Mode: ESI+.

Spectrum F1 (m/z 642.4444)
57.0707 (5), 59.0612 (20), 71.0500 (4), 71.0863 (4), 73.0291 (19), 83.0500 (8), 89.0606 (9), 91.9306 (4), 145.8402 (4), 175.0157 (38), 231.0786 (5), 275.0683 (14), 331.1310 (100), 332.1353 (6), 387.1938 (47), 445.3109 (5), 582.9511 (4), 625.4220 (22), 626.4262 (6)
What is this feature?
Losses from the precursor: NH3 to 625.4220. Low-mass fragments fit 89.0606 C4H9O2+, 73.0291 C3H5O2+, 59.0612 C2H7N2+. No confident formula. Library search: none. Eluted at 524 s.

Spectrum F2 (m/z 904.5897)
67.0552 (14, C5H7+), 69.0708 (6, C5H9+), 71.0864 (14, C5H11+), 79.0551 (10, C6H7+), 81.0707 (14, C6H9+), 83.0862 (4, C6H11+), 85.1019 (9, C6H13+), 86.0973 (6), 91.0550 (14, C7H7+), 93.0706 (10, C7H9+), 95.0863 (17, C7H11+), 97.1020 (5, C7H13+), 105.0706 (11, C8H9+), 107.0858 (5, C8H11+), 109.1018 (7, C8H13+), 119.0860 (10, C9H11+), 133.1018 (5, C10H13+), 184.0739 (27, C5H15NO4P+), 203.1803 (5, C15H23+), 341.3059 (33, C21H41O3+), 627.5361 (100, C41H71O4+), 628.5395 (30)
Which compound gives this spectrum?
Ion formula probably C47H87NO13P+. (p = 0.54). Eluted at 733 s.

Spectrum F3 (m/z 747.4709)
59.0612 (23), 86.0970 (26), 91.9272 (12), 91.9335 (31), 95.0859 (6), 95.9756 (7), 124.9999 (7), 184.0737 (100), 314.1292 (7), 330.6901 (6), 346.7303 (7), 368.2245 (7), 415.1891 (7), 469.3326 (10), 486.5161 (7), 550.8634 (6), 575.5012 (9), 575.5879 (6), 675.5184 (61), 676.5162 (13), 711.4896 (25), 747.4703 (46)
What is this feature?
Low-mass fragments fit 95.0859 C7H11+, 86.0970 C5H12N+, 59.0612 C2H7N2+. No confident formula. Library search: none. Eluted at 687 s.

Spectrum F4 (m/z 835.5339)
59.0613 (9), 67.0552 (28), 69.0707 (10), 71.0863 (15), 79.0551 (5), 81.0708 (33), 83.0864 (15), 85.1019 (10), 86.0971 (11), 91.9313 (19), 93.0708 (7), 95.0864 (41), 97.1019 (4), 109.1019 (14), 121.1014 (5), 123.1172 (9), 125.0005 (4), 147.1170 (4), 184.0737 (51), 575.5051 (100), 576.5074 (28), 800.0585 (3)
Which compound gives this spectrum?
Low-mass fragments fit 109.1019 C8H13+, 95.0864 C7H11+, 93.0708 C7H9+, 86.0971 C5H12N+, 85.1019 C6H13+, 83.0864 C6H11+, 81.0708 C6H9+, 79.0551 C6H7+, 71.0863 C5H11+, 69.0707 C5H9+, 67.0552 C5H7+, 59.0613 C2H7N2+. No confident formula. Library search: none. Eluted at 625 s.

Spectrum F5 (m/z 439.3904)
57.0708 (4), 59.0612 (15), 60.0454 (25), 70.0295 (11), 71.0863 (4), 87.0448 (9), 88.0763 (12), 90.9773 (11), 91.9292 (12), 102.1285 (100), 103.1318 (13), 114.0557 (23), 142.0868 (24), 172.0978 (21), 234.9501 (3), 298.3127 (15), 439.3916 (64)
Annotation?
Low-mass fragments fit 114.0557 C5H8NO2+, 102.1285 C6H16N+, 88.0763 C4H10NO+, 87.0448 C4H7O2+, 70.0295 C3H4NO+, 60.0454 C2H6NO+, 59.0612 C2H7N2+. Formula candidates: C26H51N2O3+ 0.45. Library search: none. Eluted at 489 s.

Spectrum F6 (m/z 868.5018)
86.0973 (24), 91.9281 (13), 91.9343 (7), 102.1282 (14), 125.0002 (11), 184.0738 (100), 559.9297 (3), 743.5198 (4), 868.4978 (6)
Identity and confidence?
Low-mass fragments fit 102.1282 C6H16N+, 86.0973 C5H12N+. No confident formula. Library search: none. Eluted at 469 s.

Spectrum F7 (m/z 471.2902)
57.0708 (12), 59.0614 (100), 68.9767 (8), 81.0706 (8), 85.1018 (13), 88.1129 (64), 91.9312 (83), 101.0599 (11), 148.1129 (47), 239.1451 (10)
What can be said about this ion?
Low-mass fragments fit 148.1129 C10H14N+, 88.1129 C5H14N+, 85.1018 C6H13+, 81.0706 C6H9+, 59.0614 C2H7N2+, 57.0708 C4H9+. No confident formula. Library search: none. Eluted at 548 s.

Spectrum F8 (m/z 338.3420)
57.0708 (27, C4H9+), 59.0501 (8, C3H7O+), 59.0614 (56), 60.0816 (12, C3H10N+), 67.0552 (9, C5H7+), 69.0707 (46, C5H9+), 71.0863 (12, C5H11+), 81.0706 (11, C6H9+), 83.0861 (32, C6H11+), 88.1129 (9, C5H14N+), 95.0863 (16, C7H11+), 97.1017 (29, C7H13+), 99.1200 (7), 103.0760 (13), 111.1174 (8, C8H15+), 121.1018 (12, C9H13+), 123.1173 (10, C9H15+), 190.0704 (7), 204.0896 (8), 303.3072 (7, C22H39+ (H2O + NH3 lost)), 321.3159 (15, C22H41O+ (NH3 lost)), 338.3426 (100, C22H44NO+ precursor)
Identity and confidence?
Likely formula C22H43NO ([M+H]+, ion C22H44NO+). (p = 0.78). Eluted at 644 s.

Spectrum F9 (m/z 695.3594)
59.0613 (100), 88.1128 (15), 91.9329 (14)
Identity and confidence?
Low-mass fragments fit 88.1128 C5H14N+, 59.0613 C2H7N2+. No confident formula. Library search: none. Eluted at 657 s.

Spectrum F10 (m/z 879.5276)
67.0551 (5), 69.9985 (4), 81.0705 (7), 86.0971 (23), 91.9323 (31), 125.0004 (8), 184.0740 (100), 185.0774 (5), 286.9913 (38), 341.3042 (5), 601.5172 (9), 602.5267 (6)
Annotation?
Low-mass fragments fit 86.0971 C5H12N+, 81.0705 C6H9+, 67.0551 C5H7+. No confident formula. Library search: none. Eluted at 630 s.

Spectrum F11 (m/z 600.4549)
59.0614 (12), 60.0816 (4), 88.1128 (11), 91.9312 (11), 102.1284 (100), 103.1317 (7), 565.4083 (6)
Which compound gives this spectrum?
Low-mass fragments fit 102.1284 C6H16N+, 88.1128 C5H14N+, 59.0614 C2H7N2+. No confident formula. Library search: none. Eluted at 467 s.

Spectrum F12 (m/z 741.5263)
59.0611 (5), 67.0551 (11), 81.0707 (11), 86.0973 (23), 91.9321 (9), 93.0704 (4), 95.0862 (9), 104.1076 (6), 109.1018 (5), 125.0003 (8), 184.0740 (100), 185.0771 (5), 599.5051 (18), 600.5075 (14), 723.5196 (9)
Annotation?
Ion formula probably C41H75NO8P+. The selected precursor is its M+1 isotope peak. (p = 0.82). Eluted at 719 s.

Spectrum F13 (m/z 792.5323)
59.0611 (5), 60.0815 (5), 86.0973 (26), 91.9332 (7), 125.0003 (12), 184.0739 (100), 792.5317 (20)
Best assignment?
Low-mass fragments fit 86.0973 C5H12N+, 60.0815 C3H10N+, 59.0611 C2H7N2+. No confident formula. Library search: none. Eluted at 582 s.

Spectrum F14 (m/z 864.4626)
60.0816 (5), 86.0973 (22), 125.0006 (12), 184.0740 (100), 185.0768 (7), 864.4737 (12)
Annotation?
Low-mass fragments fit 86.0973 C5H12N+, 60.0816 C3H10N+. No confident formula. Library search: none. Eluted at 567 s.

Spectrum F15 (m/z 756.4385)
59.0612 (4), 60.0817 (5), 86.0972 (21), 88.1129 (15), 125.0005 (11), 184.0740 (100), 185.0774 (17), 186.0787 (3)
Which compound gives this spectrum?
Low-mass fragments fit 88.1129 C5H14N+, 86.0972 C5H12N+. No confident formula. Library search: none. Eluted at 634 s.

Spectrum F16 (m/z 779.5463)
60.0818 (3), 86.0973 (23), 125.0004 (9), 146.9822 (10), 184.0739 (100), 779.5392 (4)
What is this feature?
Ion formula probably C42H78NNaO8P+. The selected precursor is its M+1 isotope peak. (p = 0.72). Eluted at 716 s.

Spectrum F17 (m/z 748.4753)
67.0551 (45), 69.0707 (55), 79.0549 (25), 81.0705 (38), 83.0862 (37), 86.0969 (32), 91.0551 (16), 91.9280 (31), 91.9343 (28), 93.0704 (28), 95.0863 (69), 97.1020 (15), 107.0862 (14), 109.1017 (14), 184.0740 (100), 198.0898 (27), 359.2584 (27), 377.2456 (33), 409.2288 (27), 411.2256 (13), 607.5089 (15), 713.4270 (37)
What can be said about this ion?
Low-mass fragments fit 109.1017 C8H13+, 107.0862 C8H11+, 97.1020 C7H13+, 95.0863 C7H11+, 93.0704 C7H9+, 91.0551 C7H7+, 86.0969 C5H12N+, 83.0862 C6H11+, 81.0705 C6H9+, 79.0549 C6H7+, 69.0707 C5H9+, 67.0551 C5H7+. No confident formula. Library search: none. Eluted at 743 s.

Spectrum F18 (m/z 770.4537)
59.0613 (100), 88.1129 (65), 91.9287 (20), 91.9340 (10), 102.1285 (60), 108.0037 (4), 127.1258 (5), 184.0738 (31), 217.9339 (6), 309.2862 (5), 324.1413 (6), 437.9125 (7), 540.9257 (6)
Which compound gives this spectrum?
Low-mass fragments fit 102.1285 C6H16N+, 88.1129 C5H14N+, 59.0613 C2H7N2+. No confident formula. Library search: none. Eluted at 635 s.

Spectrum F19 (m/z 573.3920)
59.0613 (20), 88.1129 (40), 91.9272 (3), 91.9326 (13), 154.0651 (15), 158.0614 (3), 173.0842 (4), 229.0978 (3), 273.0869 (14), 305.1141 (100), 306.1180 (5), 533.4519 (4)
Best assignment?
Low-mass fragments fit 88.1129 C5H14N+, 59.0613 C2H7N2+. No confident formula. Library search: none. Eluted at 480 s.

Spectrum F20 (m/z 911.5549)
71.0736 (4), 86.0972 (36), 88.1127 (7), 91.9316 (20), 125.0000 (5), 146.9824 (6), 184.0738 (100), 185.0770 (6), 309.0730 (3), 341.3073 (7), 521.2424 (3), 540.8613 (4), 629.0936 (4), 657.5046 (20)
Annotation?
Low-mass fragments fit 88.1127 C5H14N+, 86.0972 C5H12N+. No confident formula. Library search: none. Eluted at 565 s.

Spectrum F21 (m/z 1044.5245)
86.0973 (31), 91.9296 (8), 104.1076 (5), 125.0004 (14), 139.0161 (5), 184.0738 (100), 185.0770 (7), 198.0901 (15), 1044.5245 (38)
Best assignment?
Low-mass fragments fit 104.1076 C5H14NO+, 86.0973 C5H12N+. No confident formula. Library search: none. Eluted at 632 s.

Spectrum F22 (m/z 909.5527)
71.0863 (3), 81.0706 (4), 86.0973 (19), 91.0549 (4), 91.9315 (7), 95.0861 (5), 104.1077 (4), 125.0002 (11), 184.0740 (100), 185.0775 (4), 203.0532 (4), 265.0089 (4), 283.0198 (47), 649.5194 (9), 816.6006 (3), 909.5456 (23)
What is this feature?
Low-mass fragments fit 95.0861 C7H11+, 86.0973 C5H12N+. No confident formula. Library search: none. Eluted at 725 s.

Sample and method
Organism or sample type: Homo sapiens
MS platform: Q-Exactive
Preparation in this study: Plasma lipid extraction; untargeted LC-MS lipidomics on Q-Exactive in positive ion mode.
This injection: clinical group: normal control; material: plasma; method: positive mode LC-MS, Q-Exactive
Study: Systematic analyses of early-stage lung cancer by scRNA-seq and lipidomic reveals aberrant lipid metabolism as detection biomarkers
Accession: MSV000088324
